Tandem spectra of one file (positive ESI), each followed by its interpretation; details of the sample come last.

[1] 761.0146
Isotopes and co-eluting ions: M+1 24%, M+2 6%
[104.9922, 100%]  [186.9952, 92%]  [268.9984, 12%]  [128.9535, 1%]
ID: Reads as salt cluster ion (C18H27O18Na10+). (p = 0.85). Retention time: 646 s. CE 40.

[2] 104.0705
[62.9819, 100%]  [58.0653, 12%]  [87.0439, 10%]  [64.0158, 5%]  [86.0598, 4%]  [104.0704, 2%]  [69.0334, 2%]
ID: Ion C4H10NO2+, likely [M+H]+ of C4H9NO2; structure open. Much of the strong signal is not assigned to this ion. Retention time: 653 s. CE 40.

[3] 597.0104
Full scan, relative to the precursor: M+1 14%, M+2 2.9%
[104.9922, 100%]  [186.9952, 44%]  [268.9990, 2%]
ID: Reads as salt cluster ion (C14H21O14Na8+). (p = 0.92). Retention time: 647 s. CE 40.

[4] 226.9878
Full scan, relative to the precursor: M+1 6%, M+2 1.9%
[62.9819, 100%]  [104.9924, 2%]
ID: Reads as salt cluster ion (C4H7O5Na4+). (p = 0.97). Retention time: 649 s. CE 40.

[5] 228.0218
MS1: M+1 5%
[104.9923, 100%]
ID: Reads as salt cluster ion (C6H9NO4Na3+). This scan alone may not settle the call. (p = 0.95). Retention time: 647 s. CE 40.

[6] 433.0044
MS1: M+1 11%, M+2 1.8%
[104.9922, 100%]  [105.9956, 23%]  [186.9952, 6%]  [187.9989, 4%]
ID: Reads as salt cluster ion (C10H15O10Na6+). (p = 0.61). Retention time: 648 s. CE 40.

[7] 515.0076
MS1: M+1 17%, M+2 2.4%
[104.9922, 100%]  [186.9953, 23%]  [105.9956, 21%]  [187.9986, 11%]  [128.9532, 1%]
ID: Reads as salt cluster ion (C12H18O12Na7+). This scan alone may not settle the call. (p = 0.86). Retention time: 649 s. CE 40.

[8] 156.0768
[110.0713, 100%](C5H8N3+ histidine immonium)  [114.0660, 17%](C4H8N3O+ loss of C2H2O)  [58.0652, 9%](C3H8N+ loss of C3H2N2O2)  [97.0758, 9%](C5H9N2+ loss of CHNO2)  [67.9185, 6%]  [72.0807, 6%](C4H10N+ loss of C2N2O2)
ID: [M+H]+ of C6H9N3O2, probably histidine, NC(Cc1c[nH]cn1)C(=O)O. (p = 0.85). Retention time: 660 s. CE 40.
Ranked candidates for C6H9N3O2 [M+H]+: histidine, NC(Cc1c[nH]cn1)C(=O)O: 0.85 | not listed: 0.15

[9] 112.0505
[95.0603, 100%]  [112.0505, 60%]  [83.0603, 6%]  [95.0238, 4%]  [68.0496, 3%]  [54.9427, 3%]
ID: Ion C4H6N3O+, likely [M+H]+ of C4H5N3O; structure open. The spectrum may be mixed. Retention time: 660 s. CE 40.

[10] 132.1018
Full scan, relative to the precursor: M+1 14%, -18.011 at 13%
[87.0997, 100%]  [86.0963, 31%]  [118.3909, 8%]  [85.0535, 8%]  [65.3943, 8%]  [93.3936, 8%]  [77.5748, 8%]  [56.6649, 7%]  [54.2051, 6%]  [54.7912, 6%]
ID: Ion C6H14NO2+, likely [M+H]+ of C6H13NO2; structure open. Much of the strong signal is not assigned to this ion. Retention time: 653 s. CE 40.

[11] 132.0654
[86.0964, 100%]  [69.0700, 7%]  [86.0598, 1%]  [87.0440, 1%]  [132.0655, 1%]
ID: Ion formula probably C5H10NO3+. The call may need more than this one scan. Much of the strong signal is not assigned to this ion. The spectrum may be mixed. Retention time: 656 s. CE 40.

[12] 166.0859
[120.0807, 100%](C8H10N+ loss of CH2O2)  [103.0541, 5%](C8H7+ loss of CH5NO2)  [68.4917, 5%]  [82.5963, 5%]  [63.5489, 5%]  [116.1545, 5%]  [56.6172, 4%]
ID: The ion is C9H12NO2+. (p = 0.97). Retention time: 653 s. CE 40.
Ranked candidates for C9H11NO2 [M+H]+: Phenylalanine, NC(Cc1ccccc1)C(=O)O: 0.36 | not listed: 0.64

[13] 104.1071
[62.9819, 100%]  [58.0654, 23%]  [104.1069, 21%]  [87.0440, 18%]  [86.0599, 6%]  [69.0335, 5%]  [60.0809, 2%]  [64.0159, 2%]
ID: The ion is C5H14NO+. Much of the strong signal is not assigned to this ion. The spectrum may be mixed. Retention time: 660 s. CE 40.

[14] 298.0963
[136.0616, 100%](C5H6N5+ loss of C6H10O3S)  [128.9536, 65%]  [62.9817, 31%]  [87.0439, 29%](C4H7O2+)  [129.9566, 21%]  [134.0188, 13%](C8H6S+•)  [127.1494, 11%]  [108.8493, 10%]  [51.0336, 9%]
ID: Likely 5'-methylthioadenosine, CSCC1OC(n2cnc3c(N)ncnc32)C(O)C1O or a close isomer (C11H15N5O3S, [M+H]+). This scan alone may not settle the call. (p = 0.71). Retention time: 660 s. CE 40.
Ranked candidates for C11H15N5O3S [M+H]+: 5'-methylthioadenosine, CSCC1OC(n2cnc3c(N)ncnc32)C(O)C1O: 0.40 | not listed: 0.60

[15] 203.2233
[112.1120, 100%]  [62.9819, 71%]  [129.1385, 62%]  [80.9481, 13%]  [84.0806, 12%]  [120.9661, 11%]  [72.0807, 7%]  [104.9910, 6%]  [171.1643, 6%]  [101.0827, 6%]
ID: [M+H]+ of C10H26N4; best candidate, uncertain: Spermine, NCCCNCCCCNCCCN. Much of the strong signal is not assigned to this ion. The spectrum may be mixed. Retention time: 658 s. CE 40.

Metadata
Organism: Homo sapiens
Mass spectrometer: Thermo Q Exactive Plus Orbitrap
Preparation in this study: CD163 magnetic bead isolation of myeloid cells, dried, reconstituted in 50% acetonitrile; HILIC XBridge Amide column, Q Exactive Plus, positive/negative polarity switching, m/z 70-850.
Sample metadata: clinical group: glioblastoma; material: peripheral blood myeloid cells; chromatography: HILIC; Water''s Xbridge amide (100 x 3mm, 3.5 um); treatment: PBMC
Dataset: Title: Myeloid cell-derived creatine in the hypoxic niche promotes glioblastoma growth
